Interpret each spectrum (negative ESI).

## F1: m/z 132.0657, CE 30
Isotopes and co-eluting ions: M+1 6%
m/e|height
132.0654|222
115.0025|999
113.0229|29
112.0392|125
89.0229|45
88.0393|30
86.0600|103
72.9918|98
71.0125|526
Best ion formula, uncertain: C5H10NO3-. Much of the strong signal is not assigned to this ion. Retention 464 s.

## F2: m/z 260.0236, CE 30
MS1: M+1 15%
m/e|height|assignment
260.0233|999|precursor
215.0015|146|C8H7O5S- loss of CH3NO
200.0564|106|
199.0065|361|C8H7O4S- loss of CH3NO2
185.9981|53|
180.0659|528|C9H10NO3- loss of SO3
163.0388|48|C9H7O3- loss of H3NO3S
128.0343|403|C5H6NO3-
119.0491|222|C8H7O-
79.9562|84|
[M-H]- of C9H11NO6S; best candidate, uncertain: tyrosine O-sulfate, NC(Cc1ccc(OS(=O)(=O)O)cc1)C(=O)O. Class: Carboxylic acids and derivatives. Retention 465 s.
Possible structures for C9H11NO6S [M-H]- (probability): tyrosine O-sulfate, NC(Cc1ccc(OS(=O)(=O)O)cc1)C(=O)O 64%; none of these 36%

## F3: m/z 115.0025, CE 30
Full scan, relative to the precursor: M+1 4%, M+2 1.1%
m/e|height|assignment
115.0026|140|precursor
71.0126|999|C3H3O2- loss of CO2
Likely formula C4H4O4 ([M-H]-, ion C4H3O4-). This scan alone may not settle the call. Retention 471 s.
Possible structures for C4H4O4 [M-H]- (probability): Fumaric acid, O=C(O)C=CC(=O)O 32%; 2-oxooxetane-3-carboxylic acid, O=C(O)C1COC1=O 5%; 3-hydroxy-4-oxobut-2-enoic acid, O=CC(O)=CC(=O)O 3%; none of these 60%

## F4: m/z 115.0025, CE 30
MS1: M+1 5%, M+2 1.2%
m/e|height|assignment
115.0023|88|precursor
71.0126|999|C3H3O2- loss of CO2
Likely formula C4H4O4 ([M-H]-, ion C4H3O4-). This scan alone may not settle the call. Retention 475 s.
Possible structures for C4H4O4 [M-H]- (probability): Fumaric acid, O=C(O)C=CC(=O)O 32%; 2-oxooxetane-3-carboxylic acid, O=C(O)C1COC1=O 5%; 3-hydroxy-4-oxobut-2-enoic acid, O=CC(O)=CC(=O)O 3%; none of these 60%

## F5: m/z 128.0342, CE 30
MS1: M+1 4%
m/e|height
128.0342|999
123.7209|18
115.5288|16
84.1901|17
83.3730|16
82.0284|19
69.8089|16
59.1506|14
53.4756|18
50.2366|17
Composition C5H6NO3-; not identified further. This scan alone may not settle the call. Retention 466 s.

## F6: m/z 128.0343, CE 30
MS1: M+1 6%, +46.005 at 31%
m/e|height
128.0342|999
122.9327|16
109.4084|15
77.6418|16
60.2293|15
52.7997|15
Composition C5H6NO3-; not identified further. This scan alone may not settle the call. Retention 470 s.

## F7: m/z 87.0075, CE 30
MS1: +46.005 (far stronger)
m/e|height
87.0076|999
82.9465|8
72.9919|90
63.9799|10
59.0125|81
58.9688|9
Neutral losses: CO to 59.0125. Low-mass fragments fit 72.9919 C2HO3-, 59.0125 C2H3O2-. Retention 458 s.

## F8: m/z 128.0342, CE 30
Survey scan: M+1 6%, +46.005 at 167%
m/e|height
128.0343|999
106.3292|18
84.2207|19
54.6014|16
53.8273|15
Best ion formula, uncertain: C5H6NO3-. This scan alone may not settle the call. Retention 473 s.

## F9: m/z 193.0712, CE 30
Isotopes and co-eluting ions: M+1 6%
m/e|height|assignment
193.0713|999|precursor
175.0606|366|C7H11O5- loss of H2O
115.0390|155|C5H7O3- loss of C2H6O3
105.0180|23|C3H5O4- loss of C4H8O2
94.9794|25|
85.0280|41|C4H5O2-
75.0074|41|C2H3O3-
73.0281|29|C3H5O2-
69.0333|209|C4H5O-
59.0125|138|C2H3O2-
Best ion formula, uncertain: C7H13O6-. Retention 475 s.
Possible structures for C7H14O6 [M-H]- (probability): 2,4,6,7-tetrahydroxyheptanoic acid, O=C(O)C(O)CC(O)CC(O)CO 28%; 3,5,6,7-tetrahydroxyheptanoic acid, O=C(O)CC(O)CC(O)C(O)CO 9%; 4,5,6,7-tetrahydroxyheptanoic acid, O=C(O)CCC(O)C(O)C(O)CO 8%; 2,5,6,7-tetrahydroxyheptanoic acid, O=C(O)C(O)CCC(O)C(O)CO 6%; 2,3,4,6-tetrahydroxy-5-methylhexanoic acid, CC(CO)C(O)C(O)C(O)C(=O)O 3%; none of these 46%

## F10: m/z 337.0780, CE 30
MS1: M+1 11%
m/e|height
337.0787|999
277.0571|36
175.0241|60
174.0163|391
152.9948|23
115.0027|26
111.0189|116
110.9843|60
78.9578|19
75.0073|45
Neutral losses: C6H10O5 to 175.0241. Low-mass fragments fit 115.0027 C4H3O4-, 75.0073 C2H3O3-. Candidate ion formulas, none certain: C11H18N2O8P- (98% of fragment height). Retention 474 s.

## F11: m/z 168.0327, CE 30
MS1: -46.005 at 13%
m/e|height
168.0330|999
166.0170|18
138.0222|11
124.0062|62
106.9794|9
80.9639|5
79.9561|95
Candidate ion formulas, none certain: C4H10NO4S- (100% of fragment height). Assuming C4H10NO4S-: fragment formulas: 138.0222 C3H8NO3S-, 124.0062 C2H6NO3S-, 106.9794 C2H3O3S-, 80.9639 HO3S-. Retention 458 s.

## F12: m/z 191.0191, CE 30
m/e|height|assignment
173.0448|351|
147.0289|217|C5H7O5- loss of CO2
129.0183|348|C5H5O4- loss of CH2O3
117.0183|396|C4H5O4- loss of C2H2O3
111.0440|438|
99.0076|999|C4H3O3- loss of C2H4O4
85.0283|673|C4H5O2-
83.0126|324|C4H3O2-
72.9918|652|C2HO3-
59.0125|803|C2H3O2-
Best ion formula, uncertain: C6H7O7-. The spectrum may be mixed. Retention 463 s.

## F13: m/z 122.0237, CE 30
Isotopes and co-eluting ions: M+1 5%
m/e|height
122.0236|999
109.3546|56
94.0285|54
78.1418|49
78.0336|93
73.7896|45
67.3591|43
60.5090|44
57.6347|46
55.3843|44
Likely formula C6H5NO2 ([M-H]-, ion C6H4NO2-). Retention 460 s.

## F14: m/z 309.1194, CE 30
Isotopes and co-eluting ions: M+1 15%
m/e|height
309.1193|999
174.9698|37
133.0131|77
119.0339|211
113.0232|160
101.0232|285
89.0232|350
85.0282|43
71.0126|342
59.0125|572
Candidate ion formulas, none certain: C12H21O9- (96% of fragment height). Assuming C12H21O9-: peaks explained: 133.0131 C4H5O5-, 119.0339 C4H7O4-, 113.0232 C5H5O3-, 101.0232 C4H5O3-, 89.0232 C3H5O3-, 85.0282 C4H5O2-, 71.0126 C3H3O2-, 59.0125 C2H3O2-. Retention 463 s.

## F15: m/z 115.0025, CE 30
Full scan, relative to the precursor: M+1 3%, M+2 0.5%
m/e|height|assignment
115.0027|111|precursor
112.0209|30|
87.0076|317|C3H3O3- loss of CO
71.0125|999|C3H3O2- loss of CO2
68.9719|26|
Likely Malic acid, O=C(O)CC(O)C(=O)O (C4H6O5, [M-H-H2O]-). This ion alone may not settle the call. Retention 460 s.

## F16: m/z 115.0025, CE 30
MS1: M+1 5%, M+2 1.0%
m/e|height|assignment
115.0027|126|precursor
71.0126|999|C3H3O2- loss of CO2
Likely Malic acid, O=C(O)CC(O)C(=O)O (C4H6O5, [M-H-H2O]-). This ion alone may not settle the call. Retention 467 s.

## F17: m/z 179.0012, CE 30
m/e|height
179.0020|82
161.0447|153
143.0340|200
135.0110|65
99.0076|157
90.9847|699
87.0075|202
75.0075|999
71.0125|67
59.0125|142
Candidate ion formulas, none certain: C5H7O5S- (85% of fragment height). The first would be C5H8O5S as [M-H]-. Assuming C5H7O5S-: assigned ions: 135.0110 C4H7O3S-, 99.0076 C4H3O3-, 90.9847 C2H3O2S-, 87.0075 C3H3O3-, 75.0075 C2H3O3-, 71.0125 C3H3O2-, 59.0125 C2H3O2-. The spectrum may be mixed. Retention 477 s.

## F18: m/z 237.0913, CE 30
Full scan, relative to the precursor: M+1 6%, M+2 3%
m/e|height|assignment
237.0914|999|precursor
149.0266|46|C5H9O3S- loss of C3H8N2O
120.9955|5|C3H5O3S-
87.0074|14|C3H3O3-
79.9561|47|
Tentatively 4-(2-Hydroxyethyl)-1-piperazineethanesulfonic acid, O=S(=O)(O)CCN1CCN(CCO)CC1 or a related isomer (C8H18N2O4S, [M-H]-). Retention 473 s.
Possible structures for C8H18N2O4S [M-H]- (probability): 4-(2-Hydroxyethyl)-1-piperazineethanesulfonic acid, O=S(=O)(O)CCN1CCN(CCO)CC1 42%; none of these 58%

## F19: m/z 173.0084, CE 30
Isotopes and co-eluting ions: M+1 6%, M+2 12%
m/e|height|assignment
173.0084|25|precursor
142.9975|22|
129.0182|232|C5H5O4- loss of CO2
111.0076|106|C5H3O3- loss of CH2O3
105.0181|38|
93.0334|27|
85.0282|999|C4H5O2- loss of C2O4
Likely Aconitic acid, O=C(O)C=C(CC(=O)O)C(=O)O (C6H6O6, [M-H]-). Class: Carboxylic acids and derivatives. Retention 459 s.
Possible structures for C6H6O6 [M-H]- (probability): Aconitic acid, O=C(O)C=C(CC(=O)O)C(=O)O 87%; none of these 13%

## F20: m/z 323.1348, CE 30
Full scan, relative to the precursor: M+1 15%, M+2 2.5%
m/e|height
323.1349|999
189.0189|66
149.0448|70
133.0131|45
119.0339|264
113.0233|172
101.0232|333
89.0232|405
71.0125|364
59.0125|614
Candidate ion formulas, none certain: C13H23O9- (92% of fragment height). Assuming C13H23O9-: assigned ions: 149.0448 C5H9O5-, 133.0131 C4H5O5-, 119.0339 C4H7O4-, 113.0233 C5H5O3-, 101.0232 C4H5O3-, 89.0232 C3H5O3-, 71.0125 C3H3O2-, 59.0125 C2H3O2-. Retention 458 s.

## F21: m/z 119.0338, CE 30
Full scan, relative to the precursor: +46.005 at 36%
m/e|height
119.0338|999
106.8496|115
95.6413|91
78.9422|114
Composition C4H7O4-; not identified further. This scan alone may not settle the call. Retention 472 s.

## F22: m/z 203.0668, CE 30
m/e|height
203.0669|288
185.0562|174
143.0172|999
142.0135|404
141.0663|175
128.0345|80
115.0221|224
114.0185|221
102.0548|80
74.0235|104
Likely formula C7H12N2O5 ([M-H]-, ion C7H11N2O5-). The spectrum may be mixed. Retention 466 s.

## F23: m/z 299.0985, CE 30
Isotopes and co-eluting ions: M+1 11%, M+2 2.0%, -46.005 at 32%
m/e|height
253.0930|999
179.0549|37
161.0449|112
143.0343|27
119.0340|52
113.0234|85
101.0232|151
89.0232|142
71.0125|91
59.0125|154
Composition C10H19O10-; not identified further. Retention 462 s.

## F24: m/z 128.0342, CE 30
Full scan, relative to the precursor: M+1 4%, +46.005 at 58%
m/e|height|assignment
128.0342|999|precursor
107.0953|20|
84.0442|39|C4H6NO- loss of CO2
82.0285|31|C4H4NO- loss of CH2O2
Best ion formula, uncertain: C5H6NO3-. Retention 477 s.

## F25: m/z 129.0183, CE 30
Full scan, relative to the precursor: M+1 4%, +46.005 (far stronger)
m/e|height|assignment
129.0185|105|precursor
101.0232|32|
85.0283|999|C4H5O2- loss of CO2
Best ion formula, uncertain: C5H5O4-. Possibly formed in the source. Retention 459 s.

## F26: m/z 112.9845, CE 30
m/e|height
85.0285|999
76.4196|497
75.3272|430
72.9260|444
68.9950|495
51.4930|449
Composition C2F3O2-; not identified further. This scan alone may not settle the call. Much of the strong signal is not assigned to this ion. Retention 472 s.

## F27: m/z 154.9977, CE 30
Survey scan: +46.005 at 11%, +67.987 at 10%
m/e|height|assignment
154.9978|376|precursor
136.9848|70|
112.9962|27|
99.0074|31|
91.9955|32|
83.0126|791|C4H3O2- loss of C2O3
82.0717|29|
72.9920|66|C2HO3- loss of C4H2O2
71.0125|69|C3H3O2- loss of C3O3
55.0176|999|C3H3O- loss of C3O4
Best ion formula, uncertain: C6H3O5-. This scan alone may not settle the call. Retention 465 s.

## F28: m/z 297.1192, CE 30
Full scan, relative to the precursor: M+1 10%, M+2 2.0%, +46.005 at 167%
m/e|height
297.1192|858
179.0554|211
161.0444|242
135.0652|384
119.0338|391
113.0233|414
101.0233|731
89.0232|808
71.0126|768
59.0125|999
Neutral losses: C6H10O5 to 135.0652. Candidate ion formulas, none certain: C11H21O9- (100% of fragment height). Assuming C11H21O9-: fragment formulas: 179.0554 C6H11O6-, 161.0444 C6H9O5-, 135.0652 C5H11O4-, 119.0338 C4H7O4-, 113.0233 C5H5O3-, 101.0233 C4H5O3-, 89.0232 C3H5O3-, 71.0126 C3H3O2-, 59.0125 C2H3O2-. Retention 470 s.

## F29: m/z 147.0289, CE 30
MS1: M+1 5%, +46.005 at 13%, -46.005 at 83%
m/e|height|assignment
147.0293|265|precursor
129.0182|999|C5H5O4- loss of H2O
103.0387|210|C4H7O3- loss of CO2
101.0233|253|C4H5O3- loss of CH2O2
87.0076|175|C3H3O3- loss of C2H4O2
85.0283|547|C4H5O2- loss of CH2O3
59.0127|57|C2H3O2- loss of C3H4O3
57.0333|186|C3H5O- loss of C2H2O4
Best ion formula, uncertain: C5H7O5-. This scan alone may not settle the call. Retention 459 s.

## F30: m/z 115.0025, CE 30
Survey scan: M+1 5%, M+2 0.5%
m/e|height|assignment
115.0022|82|precursor
71.0126|999|C3H3O2- loss of CO2
Likely Malic acid, O=C(O)CC(O)C(=O)O (C4H6O5, [M-H-H2O]-). This ion alone may not settle the call. Retention 464 s.

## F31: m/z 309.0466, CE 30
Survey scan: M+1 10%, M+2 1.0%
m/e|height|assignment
217.1188|103|
214.7680|75|
175.0240|238|C6H7O6-
146.0812|207|
133.0132|999|C4H5O5-
128.0343|51|
115.0026|224|C4H3O4-
71.0124|73|C3H3O2-
Best ion formula, uncertain: C10H13O11-. Retention 459 s.

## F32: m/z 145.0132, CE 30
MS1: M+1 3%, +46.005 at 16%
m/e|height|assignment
125.9999|104|
101.0231|999|C4H5O3- loss of CO2
73.0280|143|C3H5O2- loss of C2O3
57.0332|142|C3H5O- loss of C2O4
[M-H]- of C5H6O5; best candidate, uncertain: Alpha-ketoglutaric acid, O=C(O)CCC(=O)C(=O)O. Retention 460 s.
Possible structures for C5H6O5 [M-H]- (probability): Alpha-ketoglutaric acid, O=C(O)CCC(=O)C(=O)O 61%; Acetonedicarboxylic acid, O=C(O)CC(=O)CC(=O)O 9%; none of these 30%

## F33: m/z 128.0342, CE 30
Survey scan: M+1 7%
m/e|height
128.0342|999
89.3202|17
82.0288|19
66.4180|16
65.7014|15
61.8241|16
Composition C5H6NO3-; not identified further. This scan alone may not settle the call. Retention 459 s.

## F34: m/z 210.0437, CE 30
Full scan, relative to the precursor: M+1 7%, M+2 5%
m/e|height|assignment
210.0438|168|precursor
106.9796|999|C2H3O3S-
80.9639|20|
79.9561|201|
Likely formula C6H13NO5S ([M-H]-, ion C6H12NO5S-). Class: Organic sulfonic acids and derivatives. Retention 458 s.
Possible structures for C6H13NO5S [M-H]- (probability): O=S(=O)(O)CC[N+]1([O-])CCOCC1 (in silico) 12%; CCON(CCS(=O)(=O)O)C(C)=O (in silico) 3%; none of these 85%

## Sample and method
Sample origin: Arabidopsis thaliana
Mass spectrometer: Thermo Q Exactive HF hybrid Orbitrap
Preparation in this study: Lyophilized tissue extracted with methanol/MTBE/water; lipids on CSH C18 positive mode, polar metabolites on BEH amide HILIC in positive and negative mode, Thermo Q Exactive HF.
Method: HILIC amide, negative mode
Material: plant tissue
Dataset: Arabidopsis Nit1 knockout metabolomics
